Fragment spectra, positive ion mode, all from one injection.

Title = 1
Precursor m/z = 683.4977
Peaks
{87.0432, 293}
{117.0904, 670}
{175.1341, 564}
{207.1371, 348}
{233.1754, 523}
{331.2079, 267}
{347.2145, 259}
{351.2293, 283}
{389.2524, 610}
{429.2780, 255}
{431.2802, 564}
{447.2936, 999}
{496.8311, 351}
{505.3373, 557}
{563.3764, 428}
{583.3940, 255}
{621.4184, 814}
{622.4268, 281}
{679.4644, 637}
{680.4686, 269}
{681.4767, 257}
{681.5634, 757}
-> By mass alone: 87.0432 C4H7O2+. No formula scored well. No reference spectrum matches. It comes off at 586 s.

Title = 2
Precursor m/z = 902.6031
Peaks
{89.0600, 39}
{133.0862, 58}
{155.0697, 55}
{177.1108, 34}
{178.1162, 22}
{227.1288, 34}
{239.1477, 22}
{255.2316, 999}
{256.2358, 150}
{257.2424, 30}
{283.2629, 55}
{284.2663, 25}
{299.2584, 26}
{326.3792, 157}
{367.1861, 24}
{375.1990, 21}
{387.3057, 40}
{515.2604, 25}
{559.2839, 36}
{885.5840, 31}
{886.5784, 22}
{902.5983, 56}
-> Ion formula probably C44H88NO17+. Estimated probability 0.66. It comes off at 404 s.
Candidates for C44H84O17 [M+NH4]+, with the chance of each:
- CCCCCCCCCCCCCC(=O)OCCOCCOCCOCCOCCOCCOCCOCCOCCOCCOCCOCCOC(=O)CCCCC(=O)O (in silico): 0.10
- something else: 0.90
Peaks:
- m/z 133.0862 C6H13O3+
- m/z 155.0697 C8H11O3+
- m/z 255.2316 C16H31O2+
- m/z 283.2629 C18H35O2+
- m/z 326.3792 C22H48N+
- m/z 387.3057 C29H39+
- m/z 902.5983 C44H88NO17+ precursor

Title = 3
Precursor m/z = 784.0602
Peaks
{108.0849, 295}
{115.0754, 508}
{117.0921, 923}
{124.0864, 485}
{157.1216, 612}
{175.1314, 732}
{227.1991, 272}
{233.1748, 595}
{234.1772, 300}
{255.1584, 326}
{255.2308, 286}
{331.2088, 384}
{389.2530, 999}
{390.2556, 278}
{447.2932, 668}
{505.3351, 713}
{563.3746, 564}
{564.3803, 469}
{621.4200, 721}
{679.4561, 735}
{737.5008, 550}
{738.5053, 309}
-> By mass alone: 124.0864 C6H10N3+. No formula scored well. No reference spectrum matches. It comes off at 504 s.

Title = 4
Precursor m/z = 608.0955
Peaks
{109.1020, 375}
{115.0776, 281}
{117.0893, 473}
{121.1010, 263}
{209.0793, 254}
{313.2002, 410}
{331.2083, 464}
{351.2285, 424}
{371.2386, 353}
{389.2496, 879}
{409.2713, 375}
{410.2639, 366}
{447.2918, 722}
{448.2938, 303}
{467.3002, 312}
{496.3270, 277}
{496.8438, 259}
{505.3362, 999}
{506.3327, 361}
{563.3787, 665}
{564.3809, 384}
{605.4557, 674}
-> By mass alone: 121.1010 C9H13+, 109.1020 C8H13+. No formula scored well. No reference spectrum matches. It comes off at 545 s.

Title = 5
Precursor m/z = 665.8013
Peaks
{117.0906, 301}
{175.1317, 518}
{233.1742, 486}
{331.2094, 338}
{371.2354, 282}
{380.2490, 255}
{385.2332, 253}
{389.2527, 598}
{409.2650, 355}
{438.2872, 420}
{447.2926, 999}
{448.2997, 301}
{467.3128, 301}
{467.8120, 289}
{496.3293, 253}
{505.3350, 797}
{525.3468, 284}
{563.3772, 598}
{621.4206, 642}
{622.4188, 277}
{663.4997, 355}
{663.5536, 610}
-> No formula scored well. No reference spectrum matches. It comes off at 573 s.

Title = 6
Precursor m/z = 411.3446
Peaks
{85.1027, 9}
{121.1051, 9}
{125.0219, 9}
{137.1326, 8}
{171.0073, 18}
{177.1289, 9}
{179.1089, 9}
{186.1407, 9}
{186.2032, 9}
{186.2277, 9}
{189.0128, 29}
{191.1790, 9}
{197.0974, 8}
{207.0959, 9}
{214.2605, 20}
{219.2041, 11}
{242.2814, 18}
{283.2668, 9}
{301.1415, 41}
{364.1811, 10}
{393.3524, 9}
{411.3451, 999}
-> By mass alone: 137.1326 C10H17+. No formula scored well. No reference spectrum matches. It comes off at 494 s.

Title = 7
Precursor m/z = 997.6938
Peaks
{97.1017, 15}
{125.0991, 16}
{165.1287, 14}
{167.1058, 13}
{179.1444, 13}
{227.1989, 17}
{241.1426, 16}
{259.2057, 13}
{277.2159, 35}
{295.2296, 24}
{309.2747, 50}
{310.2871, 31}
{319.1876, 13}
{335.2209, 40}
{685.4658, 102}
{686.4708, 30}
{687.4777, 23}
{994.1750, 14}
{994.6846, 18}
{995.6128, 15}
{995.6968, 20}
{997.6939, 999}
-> By mass alone: 97.1017 C7H13+. No formula scored well. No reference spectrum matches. It comes off at 536 s.

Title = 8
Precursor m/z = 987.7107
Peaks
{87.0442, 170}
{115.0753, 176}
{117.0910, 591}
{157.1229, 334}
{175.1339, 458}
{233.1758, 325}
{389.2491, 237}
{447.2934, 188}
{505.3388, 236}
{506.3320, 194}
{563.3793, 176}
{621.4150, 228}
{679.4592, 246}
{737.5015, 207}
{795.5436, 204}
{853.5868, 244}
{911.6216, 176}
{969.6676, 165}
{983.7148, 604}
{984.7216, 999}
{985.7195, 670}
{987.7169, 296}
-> By mass alone: 157.1229 C9H17O2+, 87.0442 C4H7O2+. No formula scored well. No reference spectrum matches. It comes off at 575 s.

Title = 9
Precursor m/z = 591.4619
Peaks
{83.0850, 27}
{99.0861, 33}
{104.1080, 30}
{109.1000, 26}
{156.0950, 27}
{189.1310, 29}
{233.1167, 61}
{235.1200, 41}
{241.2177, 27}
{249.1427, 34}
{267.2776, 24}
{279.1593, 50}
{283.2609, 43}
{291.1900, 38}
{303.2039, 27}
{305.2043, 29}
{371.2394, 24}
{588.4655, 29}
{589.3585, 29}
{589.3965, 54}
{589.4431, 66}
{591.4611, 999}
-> By mass alone: 104.1080 C5H14NO+, 83.0850 C6H11+. No formula scored well. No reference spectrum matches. It comes off at 584 s.

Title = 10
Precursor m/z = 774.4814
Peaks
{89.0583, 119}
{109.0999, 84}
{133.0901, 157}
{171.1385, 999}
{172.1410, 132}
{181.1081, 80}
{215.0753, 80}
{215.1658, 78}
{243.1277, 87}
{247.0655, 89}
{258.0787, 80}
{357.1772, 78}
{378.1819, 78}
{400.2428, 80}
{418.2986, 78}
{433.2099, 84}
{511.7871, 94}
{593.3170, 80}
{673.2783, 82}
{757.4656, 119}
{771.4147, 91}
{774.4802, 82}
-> By mass alone: 171.1385 C10H19O2+. No formula scored well. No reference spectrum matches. It comes off at 298 s.

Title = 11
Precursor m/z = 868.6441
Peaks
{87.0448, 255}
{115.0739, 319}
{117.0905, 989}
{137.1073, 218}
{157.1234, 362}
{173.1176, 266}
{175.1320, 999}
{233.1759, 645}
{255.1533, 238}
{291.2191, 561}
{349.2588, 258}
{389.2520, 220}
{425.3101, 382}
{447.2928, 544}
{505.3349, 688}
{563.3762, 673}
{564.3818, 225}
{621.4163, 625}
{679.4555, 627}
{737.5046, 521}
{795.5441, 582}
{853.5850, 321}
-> By mass alone: 137.1073 C8H13N2+, 87.0448 C4H7O2+. No formula scored well. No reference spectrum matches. It comes off at 536 s.

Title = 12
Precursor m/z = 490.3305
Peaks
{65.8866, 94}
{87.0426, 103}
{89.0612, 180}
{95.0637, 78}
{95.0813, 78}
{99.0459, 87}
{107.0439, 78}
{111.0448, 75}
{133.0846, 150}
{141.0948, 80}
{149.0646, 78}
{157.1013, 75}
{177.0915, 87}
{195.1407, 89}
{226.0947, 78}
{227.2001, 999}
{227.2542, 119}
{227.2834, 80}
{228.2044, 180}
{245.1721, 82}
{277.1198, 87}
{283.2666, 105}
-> By mass alone: 157.1013 C12H13+, 111.0448 C6H7O2+. No formula scored well. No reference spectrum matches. It comes off at 369 s.

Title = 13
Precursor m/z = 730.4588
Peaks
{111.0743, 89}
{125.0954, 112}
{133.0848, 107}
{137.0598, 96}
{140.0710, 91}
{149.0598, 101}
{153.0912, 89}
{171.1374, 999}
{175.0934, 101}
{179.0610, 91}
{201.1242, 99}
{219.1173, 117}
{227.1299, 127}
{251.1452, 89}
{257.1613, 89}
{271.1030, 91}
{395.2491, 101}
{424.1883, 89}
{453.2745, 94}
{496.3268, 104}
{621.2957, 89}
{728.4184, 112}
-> By mass alone: 140.0710 C7H10NO2+. No formula scored well. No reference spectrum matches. It comes off at 298 s.

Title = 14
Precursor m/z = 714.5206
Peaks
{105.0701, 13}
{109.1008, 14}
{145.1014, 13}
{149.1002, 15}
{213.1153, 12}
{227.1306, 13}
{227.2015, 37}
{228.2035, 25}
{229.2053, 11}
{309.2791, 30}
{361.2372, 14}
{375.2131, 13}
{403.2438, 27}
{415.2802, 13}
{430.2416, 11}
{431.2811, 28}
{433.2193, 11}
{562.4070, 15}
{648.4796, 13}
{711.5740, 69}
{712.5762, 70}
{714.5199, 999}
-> By mass alone: 145.1014 C11H13+, 109.1008 C8H13+, 105.0701 C8H9+. No formula scored well. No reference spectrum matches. It comes off at 534 s.

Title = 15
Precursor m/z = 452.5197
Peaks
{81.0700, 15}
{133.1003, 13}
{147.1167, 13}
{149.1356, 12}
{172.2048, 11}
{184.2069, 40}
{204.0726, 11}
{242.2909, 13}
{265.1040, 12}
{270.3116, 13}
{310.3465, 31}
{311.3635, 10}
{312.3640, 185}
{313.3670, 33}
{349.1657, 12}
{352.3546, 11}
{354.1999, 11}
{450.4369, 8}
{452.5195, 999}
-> Tentatively tris-decyl(methyl)azanium, CCCCCCCCCC[N+](C)(CCCCCCCCCC)CCCCCCCCCC or a related isomer (C31H66N, [M]+). A better scan would help confirm this. Estimated probability 0.59. It comes off at 571 s.
Candidates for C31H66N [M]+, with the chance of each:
- tris-decyl(methyl)azanium, CCCCCCCCCC[N+](C)(CCCCCCCCCC)CCCCCCCCCC: 0.59
- decyl(triheptyl)azanium, CCCCCCCCCC[N+](CCCCCCC)(CCCCCCC)CCCCCCC: 0.03
- methyl-tris(8-methylnonyl)azanium, CC(C)CCCCCCC[N+](C)(CCCCCCCC(C)C)CCCCCCCC(C)C: 0.03
- something else: 0.35
Peaks:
- m/z 184.2069 C12H26N+
- m/z 310.3465 C21H44N+ loss of C10H22
- m/z 312.3640 C21H46N+ loss of C10H20
- m/z 452.5195 C31H66N+ precursor

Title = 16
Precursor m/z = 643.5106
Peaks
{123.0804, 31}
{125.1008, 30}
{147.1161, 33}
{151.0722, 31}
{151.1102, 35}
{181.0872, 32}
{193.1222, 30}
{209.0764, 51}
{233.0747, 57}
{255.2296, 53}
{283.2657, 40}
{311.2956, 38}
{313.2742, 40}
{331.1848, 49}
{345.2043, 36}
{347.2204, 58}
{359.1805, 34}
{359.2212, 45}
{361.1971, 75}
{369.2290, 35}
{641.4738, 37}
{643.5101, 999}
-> Ion formula probably C35H72NaO8+. Another ion of the same compound would help confirm this. It comes off at 541 s.

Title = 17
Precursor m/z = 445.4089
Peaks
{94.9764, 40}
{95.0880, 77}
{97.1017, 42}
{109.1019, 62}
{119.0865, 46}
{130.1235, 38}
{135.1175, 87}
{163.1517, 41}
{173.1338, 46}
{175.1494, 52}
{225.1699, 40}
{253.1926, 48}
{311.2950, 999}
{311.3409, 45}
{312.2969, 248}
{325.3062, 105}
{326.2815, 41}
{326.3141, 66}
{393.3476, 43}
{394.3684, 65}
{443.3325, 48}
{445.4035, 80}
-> By mass alone: 135.1175 C10H15+, 109.1019 C8H13+. No formula scored well. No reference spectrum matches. It comes off at 454 s.

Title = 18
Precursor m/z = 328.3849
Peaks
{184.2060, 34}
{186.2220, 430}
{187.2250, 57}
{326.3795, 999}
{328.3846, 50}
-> Ion formula probably C22H48N+. The selected precursor is its M+2 isotope peak. Estimated probability 0.59. It comes off at 401 s.

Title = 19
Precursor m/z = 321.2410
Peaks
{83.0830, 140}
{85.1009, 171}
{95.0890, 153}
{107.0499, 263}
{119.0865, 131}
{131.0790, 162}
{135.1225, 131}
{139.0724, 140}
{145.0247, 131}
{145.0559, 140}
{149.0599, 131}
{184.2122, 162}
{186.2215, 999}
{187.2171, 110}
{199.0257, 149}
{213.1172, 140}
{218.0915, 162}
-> By mass alone: 119.0865 C9H11+, 107.0499 C7H7O+, 85.1009 C6H13+. No formula scored well. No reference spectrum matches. It comes off at 399 s.

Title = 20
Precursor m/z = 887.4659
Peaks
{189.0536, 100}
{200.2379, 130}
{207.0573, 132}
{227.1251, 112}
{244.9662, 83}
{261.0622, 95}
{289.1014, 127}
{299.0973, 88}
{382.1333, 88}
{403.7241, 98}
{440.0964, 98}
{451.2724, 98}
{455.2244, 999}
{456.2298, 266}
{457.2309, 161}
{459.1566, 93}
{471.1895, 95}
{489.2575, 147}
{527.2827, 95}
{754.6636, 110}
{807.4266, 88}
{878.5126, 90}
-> Ion formula probably C42H72NaO18+. It comes off at 261 s.
Peaks:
- m/z 189.0536 C11H9O3+
- m/z 227.1251 C10H20NaO4+
- m/z 261.0622 C10H13O8+
- m/z 289.1014 C23H13+
- m/z 299.0973 C10H19O10+
- m/z 489.2575 C20H41O13+

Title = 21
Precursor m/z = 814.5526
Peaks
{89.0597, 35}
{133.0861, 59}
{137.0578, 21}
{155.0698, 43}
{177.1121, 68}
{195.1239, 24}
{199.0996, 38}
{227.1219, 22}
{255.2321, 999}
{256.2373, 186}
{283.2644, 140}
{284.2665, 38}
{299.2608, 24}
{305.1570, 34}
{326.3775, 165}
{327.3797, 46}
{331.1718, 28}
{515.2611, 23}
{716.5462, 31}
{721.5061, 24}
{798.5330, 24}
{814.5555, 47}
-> Ion formula probably C40H80NO15+. Estimated probability 0.65. It comes off at 405 s.
Candidates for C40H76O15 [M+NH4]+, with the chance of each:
- CCCCCCCCCCCCCC(=O)OCCOCCOCCOCCOCCOCCOCCOCCOCCOCCOC(=O)CCCCC(=O)O (in silico): 0.16
- something else: 0.84
Peaks:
- m/z 133.0861 C6H13O3+
- m/z 155.0698 C8H11O3+
- m/z 177.1121 C8H17O4+
- m/z 255.2321 C16H31O2+
- m/z 283.2644 C18H35O2+
- m/z 326.3775 C22H48N+
- m/z 814.5555 C40H80NO15+ precursor

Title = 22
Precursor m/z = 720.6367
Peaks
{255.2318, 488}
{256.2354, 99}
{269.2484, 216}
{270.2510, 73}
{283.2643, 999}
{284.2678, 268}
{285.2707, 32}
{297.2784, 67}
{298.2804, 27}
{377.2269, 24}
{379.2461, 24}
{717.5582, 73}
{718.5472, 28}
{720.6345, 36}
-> Tentatively CCCCCCCCCCCCCCCC(=O)OCCOCCOCCOCCOCCOCCOCCCCCCCCCCCCC or a related isomer (C41H82O8, [M+NH4]+). Estimated probability 0.65. It comes off at 573 s.
Peaks:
- m/z 255.2318 C16H31O2+
- m/z 269.2484 C17H33O2+
- m/z 283.2643 C18H35O2+
- m/z 297.2784 C19H37O2+
- m/z 720.6345 C41H86NO8+ precursor

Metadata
Species: Homo sapiens
Instrument: maXis
This injection: side: Left; method: reverse phase C18, ESI positive, maXis Impact HD; treatment: immunosuppressant therapy after organ transplant; extract: methanol 100%; clinical group: transplant recipients, chronic illness; time: clinic visit; material: hand skin swab
Study: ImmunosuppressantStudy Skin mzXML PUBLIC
